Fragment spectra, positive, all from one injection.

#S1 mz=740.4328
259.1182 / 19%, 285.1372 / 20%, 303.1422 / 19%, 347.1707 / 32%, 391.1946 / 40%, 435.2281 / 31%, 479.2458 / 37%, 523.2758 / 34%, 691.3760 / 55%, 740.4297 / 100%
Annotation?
Formula candidates: C37H62N3O12+ (score 0.19, explains 100%). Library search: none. Observed at 172 s.

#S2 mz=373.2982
109.1028 / 23% "C8H13+", 137.1291 / 18%, 151.1452 / 13%, 165.1642 / 16% "C12H21+", 179.1862 / 18%, 245.2247 / 40% "C18H29+", 263.2376 / 100% "C18H31O+", 264.2378 / 21%, 337.2820 / 45%, 355.2883 / 22% "C21H39O4+"
What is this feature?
Ion formula probably C21H41O5+. Observed at 343 s.

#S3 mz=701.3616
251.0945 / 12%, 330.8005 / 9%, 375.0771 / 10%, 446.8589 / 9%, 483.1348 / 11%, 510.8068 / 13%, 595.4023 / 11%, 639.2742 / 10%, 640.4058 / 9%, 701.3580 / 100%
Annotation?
No confident formula. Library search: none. Observed at 171 s.

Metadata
Organism: Homo sapiens
MS platform: maXis
Study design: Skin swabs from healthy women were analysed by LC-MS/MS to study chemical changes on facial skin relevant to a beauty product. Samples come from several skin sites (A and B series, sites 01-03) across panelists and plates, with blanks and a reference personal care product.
Sample metadata: extract: ethanol-water 1:1; clinical group: healthy; material: facial skin swab; method: C18 reverse phase, ESI positive, maXis
Study: Shiseido skin samples
Accession: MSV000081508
